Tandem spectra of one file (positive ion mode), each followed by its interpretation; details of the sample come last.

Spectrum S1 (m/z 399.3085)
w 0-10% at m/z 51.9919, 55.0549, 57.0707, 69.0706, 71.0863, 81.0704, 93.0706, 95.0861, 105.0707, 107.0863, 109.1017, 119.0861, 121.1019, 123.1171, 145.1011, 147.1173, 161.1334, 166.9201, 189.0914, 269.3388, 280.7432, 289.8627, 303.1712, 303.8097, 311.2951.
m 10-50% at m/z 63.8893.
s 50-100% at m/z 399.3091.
Small ions: 119.0861 C9H11+, 109.1017 C8H13+, 107.0863 C8H11+, 105.0707 C8H9+, 95.0861 C7H11+, 93.0706 C7H9+, 81.0704 C6H9+, 71.0863 C5H11+, 69.0706 C5H9+, 57.0707 C4H9+, 55.0549 C4H7+. Retention 8.8 min.

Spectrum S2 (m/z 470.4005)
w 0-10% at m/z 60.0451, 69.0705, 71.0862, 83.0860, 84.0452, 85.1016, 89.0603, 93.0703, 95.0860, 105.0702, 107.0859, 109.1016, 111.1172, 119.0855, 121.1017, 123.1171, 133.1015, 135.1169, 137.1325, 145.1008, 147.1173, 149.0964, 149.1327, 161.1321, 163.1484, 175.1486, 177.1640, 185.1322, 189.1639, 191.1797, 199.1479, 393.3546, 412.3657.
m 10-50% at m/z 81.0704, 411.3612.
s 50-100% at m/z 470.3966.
Small ions: 149.0964 C10H13O+, 137.1325 C10H17+, 119.0855 C9H11+, 111.1172 C8H15+, 109.1016 C8H13+, 107.0859 C8H11+, 105.0702 C8H9+, 95.0860 C7H11+, 93.0703 C7H9+, 89.0603 C4H9O2+, 85.1016 C6H13+, 84.0452 C4H6NO+, 83.0860 C6H11+, 81.0704 C6H9+, 71.0862 C5H11+, 69.0705 C5H9+, 60.0451 C2H6NO+. Retention 8.7 min.

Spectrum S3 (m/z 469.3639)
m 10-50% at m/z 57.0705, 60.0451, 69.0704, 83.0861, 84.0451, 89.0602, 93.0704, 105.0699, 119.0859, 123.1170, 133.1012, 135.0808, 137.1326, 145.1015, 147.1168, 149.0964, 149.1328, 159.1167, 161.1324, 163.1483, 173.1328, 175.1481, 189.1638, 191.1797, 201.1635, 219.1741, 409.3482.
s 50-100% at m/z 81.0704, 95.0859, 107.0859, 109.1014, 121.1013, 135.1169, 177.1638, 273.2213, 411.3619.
Small ions: 149.0964 C10H13O+, 137.1326 C10H17+, 135.0808 C9H11O+, 119.0859 C9H11+, 109.1014 C8H13+, 107.0859 C8H11+, 105.0699 C8H9+, 95.0859 C7H11+, 93.0704 C7H9+, 89.0602 C4H9O2+, 84.0451 C4H6NO+, 83.0861 C6H11+, 81.0704 C6H9+, 69.0704 C5H9+, 60.0451 C2H6NO+, 57.0705 C4H9+. Retention 8.7 min.

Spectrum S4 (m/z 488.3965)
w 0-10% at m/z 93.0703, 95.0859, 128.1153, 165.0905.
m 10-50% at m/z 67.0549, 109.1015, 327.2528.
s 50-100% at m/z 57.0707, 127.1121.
Small ions: 127.1121 C8H15O+, 109.1015 C8H13+, 67.0549 C5H7+, 57.0707 C4H9+. Retention 8.7 min.

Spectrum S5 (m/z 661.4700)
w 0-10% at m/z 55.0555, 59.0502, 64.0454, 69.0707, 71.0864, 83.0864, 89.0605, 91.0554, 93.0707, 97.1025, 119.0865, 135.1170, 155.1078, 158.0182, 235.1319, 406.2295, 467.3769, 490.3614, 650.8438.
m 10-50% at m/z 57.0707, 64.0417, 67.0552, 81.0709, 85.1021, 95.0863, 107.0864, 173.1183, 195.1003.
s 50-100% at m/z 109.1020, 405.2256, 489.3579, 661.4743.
Small ions: 155.1078 C9H15O2+, 119.0865 C9H11+, 109.1020 C8H13+, 107.0864 C8H11+, 95.0863 C7H11+, 93.0707 C7H9+, 89.0605 C4H9O2+, 85.1021 C6H13+, 83.0864 C6H11+, 71.0864 C5H11+, 69.0707 C5H9+, 57.0707 C4H9+. Retention 8.7 min.

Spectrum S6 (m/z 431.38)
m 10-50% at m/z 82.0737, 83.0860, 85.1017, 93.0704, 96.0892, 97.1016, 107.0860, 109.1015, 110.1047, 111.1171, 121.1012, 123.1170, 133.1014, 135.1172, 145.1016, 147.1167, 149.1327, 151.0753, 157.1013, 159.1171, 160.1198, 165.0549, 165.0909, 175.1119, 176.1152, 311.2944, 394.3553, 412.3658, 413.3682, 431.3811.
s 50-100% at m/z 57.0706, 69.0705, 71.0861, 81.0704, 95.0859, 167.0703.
Small ions: 157.1013 C12H13+, 111.1171 C8H15+, 109.1015 C8H13+, 107.0860 C8H11+, 97.1016 C7H13+, 95.0859 C7H11+, 93.0704 C7H9+, 85.1017 C6H13+, 83.0860 C6H11+, 81.0704 C6H9+, 71.0861 C5H11+, 69.0705 C5H9+, 57.0706 C4H9+. Retention 8.7 min.

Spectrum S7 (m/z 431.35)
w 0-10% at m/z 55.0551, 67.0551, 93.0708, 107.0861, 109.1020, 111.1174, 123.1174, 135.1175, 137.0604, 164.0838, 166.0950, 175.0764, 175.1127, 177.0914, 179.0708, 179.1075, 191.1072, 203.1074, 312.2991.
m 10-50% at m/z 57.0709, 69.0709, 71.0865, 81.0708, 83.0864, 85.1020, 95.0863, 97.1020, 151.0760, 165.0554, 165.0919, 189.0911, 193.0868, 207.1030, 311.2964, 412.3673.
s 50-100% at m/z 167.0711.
Small ions: 167.0711 C9H11O3+, 165.0919 C10H13O2+, 151.0760 C9H11O2+, 137.0604 C8H9O2+, 111.1174 C8H15+, 109.1020 C8H13+, 107.0861 C8H11+, 97.1020 C7H13+, 95.0863 C7H11+, 93.0708 C7H9+, 85.1020 C6H13+, 83.0864 C6H11+, 81.0708 C6H9+, 71.0865 C5H11+, 67.0551 C5H7+, 55.0551 C4H7+. Retention 8.7 min.

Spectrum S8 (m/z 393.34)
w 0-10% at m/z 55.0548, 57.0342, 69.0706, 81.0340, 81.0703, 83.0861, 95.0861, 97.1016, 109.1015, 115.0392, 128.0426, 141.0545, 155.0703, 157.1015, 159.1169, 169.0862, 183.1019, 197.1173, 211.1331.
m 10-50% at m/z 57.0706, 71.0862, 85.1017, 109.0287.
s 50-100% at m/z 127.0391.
Small ions: 127.0391 C6H7O3+, 115.0392 C5H7O3+, 109.0287 C6H5O2+, 85.1017 C6H13+, 71.0862 C5H11+, 69.0706 C5H9+, 57.0706 C4H9+. Retention 8.7 min.

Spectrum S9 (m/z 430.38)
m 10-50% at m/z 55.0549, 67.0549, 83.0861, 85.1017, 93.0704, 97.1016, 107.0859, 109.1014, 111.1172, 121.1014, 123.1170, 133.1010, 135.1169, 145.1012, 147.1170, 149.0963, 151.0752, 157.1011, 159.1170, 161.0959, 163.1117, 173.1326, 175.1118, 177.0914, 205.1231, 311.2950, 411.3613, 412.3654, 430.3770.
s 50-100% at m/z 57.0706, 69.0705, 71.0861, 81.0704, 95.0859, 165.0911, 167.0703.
Small ions: 157.1011 C12H13+, 149.0963 C10H13O+, 111.1172 C8H15+, 109.1014 C8H13+, 107.0859 C8H11+, 97.1016 C7H13+, 95.0859 C7H11+, 93.0704 C7H9+, 85.1017 C6H13+, 83.0861 C6H11+, 81.0704 C6H9+, 71.0861 C5H11+, 69.0705 C5H9+, 67.0549 C5H7+, 57.0706 C4H9+, 55.0549 C4H7+. Retention 8.7 min.

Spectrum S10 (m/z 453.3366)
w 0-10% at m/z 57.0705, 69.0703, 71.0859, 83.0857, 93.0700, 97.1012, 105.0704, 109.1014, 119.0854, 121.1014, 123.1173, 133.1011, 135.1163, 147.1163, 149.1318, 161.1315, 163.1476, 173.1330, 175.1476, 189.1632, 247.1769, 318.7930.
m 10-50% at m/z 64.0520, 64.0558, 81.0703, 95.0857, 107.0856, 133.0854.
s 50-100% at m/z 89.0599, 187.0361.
Small ions: 119.0854 C9H11+, 109.1014 C8H13+, 107.0856 C8H11+, 105.0704 C8H9+, 95.0857 C7H11+, 93.0700 C7H9+, 89.0599 C4H9O2+, 83.0857 C6H11+, 81.0703 C6H9+, 69.0703 C5H9+, 57.0705 C4H9+. Retention 8.8 min.

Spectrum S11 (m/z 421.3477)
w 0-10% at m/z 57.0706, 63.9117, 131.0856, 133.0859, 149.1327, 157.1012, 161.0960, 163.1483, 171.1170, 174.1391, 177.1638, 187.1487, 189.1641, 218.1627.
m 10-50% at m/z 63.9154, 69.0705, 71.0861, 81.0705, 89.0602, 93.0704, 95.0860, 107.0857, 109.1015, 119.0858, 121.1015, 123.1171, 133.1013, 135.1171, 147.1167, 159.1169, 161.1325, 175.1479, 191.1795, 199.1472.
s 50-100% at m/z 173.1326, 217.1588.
Small ions: 171.1170 C13H15+, 131.0856 C10H11+, 119.0858 C9H11+, 109.1015 C8H13+, 107.0857 C8H11+, 95.0860 C7H11+, 93.0704 C7H9+, 89.0602 C4H9O2+, 81.0705 C6H9+, 71.0861 C5H11+, 69.0705 C5H9+, 57.0706 C4H9+. Retention 8.7 min.

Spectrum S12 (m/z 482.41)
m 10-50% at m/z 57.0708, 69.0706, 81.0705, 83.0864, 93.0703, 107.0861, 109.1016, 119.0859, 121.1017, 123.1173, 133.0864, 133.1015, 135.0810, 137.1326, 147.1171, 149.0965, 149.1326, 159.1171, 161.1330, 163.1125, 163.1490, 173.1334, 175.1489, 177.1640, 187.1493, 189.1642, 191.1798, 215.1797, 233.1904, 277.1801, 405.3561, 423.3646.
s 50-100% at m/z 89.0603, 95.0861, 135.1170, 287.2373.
Small ions: 163.1125 C11H15O+, 149.0965 C10H13O+, 137.1326 C10H17+, 135.0810 C9H11O+, 119.0859 C9H11+, 109.1016 C8H13+, 107.0861 C8H11+, 95.0861 C7H11+, 93.0703 C7H9+, 89.0603 C4H9O2+, 83.0864 C6H11+, 81.0705 C6H9+, 69.0706 C5H9+, 57.0708 C4H9+. Retention 8.8 min.

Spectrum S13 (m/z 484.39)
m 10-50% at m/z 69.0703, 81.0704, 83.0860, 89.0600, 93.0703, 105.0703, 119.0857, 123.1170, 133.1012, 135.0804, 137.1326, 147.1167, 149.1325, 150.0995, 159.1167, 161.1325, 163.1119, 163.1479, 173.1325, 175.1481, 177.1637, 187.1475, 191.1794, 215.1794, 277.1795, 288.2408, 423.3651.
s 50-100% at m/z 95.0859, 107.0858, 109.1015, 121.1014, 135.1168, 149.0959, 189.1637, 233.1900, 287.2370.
Small ions: 137.1326 C10H17+, 119.0857 C9H11+, 109.1015 C8H13+, 107.0858 C8H11+, 105.0703 C8H9+, 95.0859 C7H11+, 93.0703 C7H9+, 89.0600 C4H9O2+, 83.0860 C6H11+, 81.0704 C6H9+, 69.0703 C5H9+. Retention 8.7 min.

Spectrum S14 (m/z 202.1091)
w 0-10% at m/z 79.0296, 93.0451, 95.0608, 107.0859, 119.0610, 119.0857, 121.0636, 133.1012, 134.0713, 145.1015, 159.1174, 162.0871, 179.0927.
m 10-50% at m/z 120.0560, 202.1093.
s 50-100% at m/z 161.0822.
Small ions: 93.0451 C5H5N2+. Retention 8.7 min.

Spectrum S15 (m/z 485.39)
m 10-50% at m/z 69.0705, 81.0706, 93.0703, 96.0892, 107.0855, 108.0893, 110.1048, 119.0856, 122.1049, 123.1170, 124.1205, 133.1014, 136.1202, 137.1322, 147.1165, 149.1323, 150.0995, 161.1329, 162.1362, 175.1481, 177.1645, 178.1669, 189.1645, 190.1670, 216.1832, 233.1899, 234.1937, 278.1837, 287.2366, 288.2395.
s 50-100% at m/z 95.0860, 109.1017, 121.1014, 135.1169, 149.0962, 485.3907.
Ion formula probably C32H51O3+. The selected precursor is its M+2 isotope peak. Estimated probability 0.56. Retention 8.8 min.

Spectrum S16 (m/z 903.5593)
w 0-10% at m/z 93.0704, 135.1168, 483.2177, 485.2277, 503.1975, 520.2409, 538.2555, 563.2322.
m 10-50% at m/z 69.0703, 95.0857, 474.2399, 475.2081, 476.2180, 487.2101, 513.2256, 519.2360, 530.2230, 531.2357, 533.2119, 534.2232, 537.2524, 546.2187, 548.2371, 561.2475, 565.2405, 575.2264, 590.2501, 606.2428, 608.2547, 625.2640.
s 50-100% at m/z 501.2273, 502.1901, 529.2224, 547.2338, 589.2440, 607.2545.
Small ions: 95.0857 C7H11+, 93.0704 C7H9+, 69.0703 C5H9+. Retention 8.8 min.

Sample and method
Species: Euphorbiaceae
Mass spectrometer: Q-Exactive Plus
Preparation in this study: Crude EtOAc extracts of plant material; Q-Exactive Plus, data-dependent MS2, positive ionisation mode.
Method: Q-Exactive Plus, ddMS2, positive mode
Extract: ethyl acetate
Material: plant crude extract
Setting: New Caledonia
Project: New Caledonian Euphorbiaceae part1
